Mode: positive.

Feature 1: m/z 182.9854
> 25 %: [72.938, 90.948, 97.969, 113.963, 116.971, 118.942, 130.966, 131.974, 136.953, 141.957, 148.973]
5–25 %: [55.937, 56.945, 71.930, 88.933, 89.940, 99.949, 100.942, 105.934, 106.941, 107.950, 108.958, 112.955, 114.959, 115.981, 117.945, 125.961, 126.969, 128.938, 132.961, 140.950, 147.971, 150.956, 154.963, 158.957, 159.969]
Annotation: Reads as inorganic or metal-containing ion. Elutes at 742 s.

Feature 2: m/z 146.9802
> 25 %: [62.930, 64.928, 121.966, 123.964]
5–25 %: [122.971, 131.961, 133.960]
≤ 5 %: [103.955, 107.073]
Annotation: Reads as inorganic or metal-containing ion. Elutes at 728 s.

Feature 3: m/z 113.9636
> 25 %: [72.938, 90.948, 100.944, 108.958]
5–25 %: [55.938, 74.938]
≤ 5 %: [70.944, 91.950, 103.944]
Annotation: Reads as inorganic or metal-containing ion. Elutes at 738 s.

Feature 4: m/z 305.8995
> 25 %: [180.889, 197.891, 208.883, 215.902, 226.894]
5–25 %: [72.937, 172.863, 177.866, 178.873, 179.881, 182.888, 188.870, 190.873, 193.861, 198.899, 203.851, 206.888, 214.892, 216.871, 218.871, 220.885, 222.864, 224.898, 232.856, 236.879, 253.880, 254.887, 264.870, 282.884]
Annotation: Reads as inorganic or metal-containing ion. Elutes at 739 s.

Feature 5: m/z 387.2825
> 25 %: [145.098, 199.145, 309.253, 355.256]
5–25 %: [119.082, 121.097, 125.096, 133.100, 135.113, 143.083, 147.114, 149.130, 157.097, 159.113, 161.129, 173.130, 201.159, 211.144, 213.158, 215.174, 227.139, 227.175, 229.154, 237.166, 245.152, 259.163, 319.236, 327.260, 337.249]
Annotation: Neutral losses: CH4O to 355.256. Low-mass fragments fit 159.113 C7H15N2O2+, 157.097 C7H13N2O2+, 135.113 C5H15N2O2+, 121.097 C4H13N2O2+, 119.082 C4H11N2O2+. No confident formula. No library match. Elutes at 340 s.

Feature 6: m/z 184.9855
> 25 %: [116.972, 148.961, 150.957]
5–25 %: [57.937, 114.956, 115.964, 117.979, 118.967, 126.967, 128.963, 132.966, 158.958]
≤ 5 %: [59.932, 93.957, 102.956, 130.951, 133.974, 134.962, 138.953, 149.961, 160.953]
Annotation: Reads as inorganic or metal-containing ion. Elutes at 734 s.

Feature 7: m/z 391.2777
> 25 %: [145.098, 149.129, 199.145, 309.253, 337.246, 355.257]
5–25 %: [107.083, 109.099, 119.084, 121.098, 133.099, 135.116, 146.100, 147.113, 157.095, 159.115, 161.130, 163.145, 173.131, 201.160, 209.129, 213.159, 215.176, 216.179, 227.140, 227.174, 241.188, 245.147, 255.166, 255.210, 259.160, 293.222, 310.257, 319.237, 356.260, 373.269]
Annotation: Neutral losses: 2 H2O to 355.257, 3 H2O to 337.246. Low-mass fragments fit 149.129 C6H17N2O2+, 147.113 C6H15N2O2+, 121.098 C4H13N2O2+. No confident formula. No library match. Elutes at 341 s.

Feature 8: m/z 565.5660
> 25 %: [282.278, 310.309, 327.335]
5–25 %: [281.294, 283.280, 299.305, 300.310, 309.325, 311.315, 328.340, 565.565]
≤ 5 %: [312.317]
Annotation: The ion is C36H73N2O2+. Elutes at 573 s.

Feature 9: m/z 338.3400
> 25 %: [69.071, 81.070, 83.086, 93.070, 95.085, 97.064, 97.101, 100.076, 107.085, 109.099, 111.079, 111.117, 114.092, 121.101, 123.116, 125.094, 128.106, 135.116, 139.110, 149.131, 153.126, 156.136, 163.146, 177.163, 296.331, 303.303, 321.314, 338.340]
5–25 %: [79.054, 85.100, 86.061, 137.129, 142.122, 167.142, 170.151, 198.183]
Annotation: Neutral losses: NH3 to 321.314, H2O + NH3 to 303.303. Low-mass fragments fit 121.101 C9H13+, 114.092 C6H12NO+, 111.117 C8H15+, 100.076 C5H10NO+, 97.101 C7H13+, 95.085 C7H11+, 93.070 C7H9+, 83.086 C6H11+, 81.070 C6H9+, 79.054 C6H7+. No confident formula. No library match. Elutes at 555 s.

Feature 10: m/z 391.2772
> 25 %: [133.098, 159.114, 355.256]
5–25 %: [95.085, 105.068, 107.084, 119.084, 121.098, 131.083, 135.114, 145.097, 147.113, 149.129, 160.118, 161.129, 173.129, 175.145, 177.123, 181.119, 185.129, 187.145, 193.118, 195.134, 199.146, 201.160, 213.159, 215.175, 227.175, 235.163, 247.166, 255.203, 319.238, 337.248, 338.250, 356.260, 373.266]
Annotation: Neutral losses: H2O to 373.266, 2 H2O to 355.256. Low-mass fragments fit 161.129 C7H17N2O2+, 149.129 C6H17N2O2+, 147.113 C6H15N2O2+, 145.097 C6H13N2O2+. No confident formula. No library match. Elutes at 297 s.

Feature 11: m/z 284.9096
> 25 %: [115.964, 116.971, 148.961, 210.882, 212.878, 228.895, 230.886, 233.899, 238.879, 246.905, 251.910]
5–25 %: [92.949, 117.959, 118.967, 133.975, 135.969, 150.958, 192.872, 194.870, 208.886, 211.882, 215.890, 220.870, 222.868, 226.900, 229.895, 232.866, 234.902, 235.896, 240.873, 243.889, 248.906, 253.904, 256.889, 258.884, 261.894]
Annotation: Reads as inorganic or metal-containing ion. Elutes at 633 s.

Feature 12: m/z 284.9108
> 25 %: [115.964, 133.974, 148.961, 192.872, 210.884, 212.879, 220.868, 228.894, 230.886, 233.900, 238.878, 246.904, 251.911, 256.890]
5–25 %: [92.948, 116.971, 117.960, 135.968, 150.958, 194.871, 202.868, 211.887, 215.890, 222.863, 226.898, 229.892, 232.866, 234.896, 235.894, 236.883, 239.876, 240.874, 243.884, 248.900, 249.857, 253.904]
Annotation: Reads as inorganic or metal-containing ion. Elutes at 628 s.

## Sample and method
Species: Mus musculus
Instrument: impact
Sample: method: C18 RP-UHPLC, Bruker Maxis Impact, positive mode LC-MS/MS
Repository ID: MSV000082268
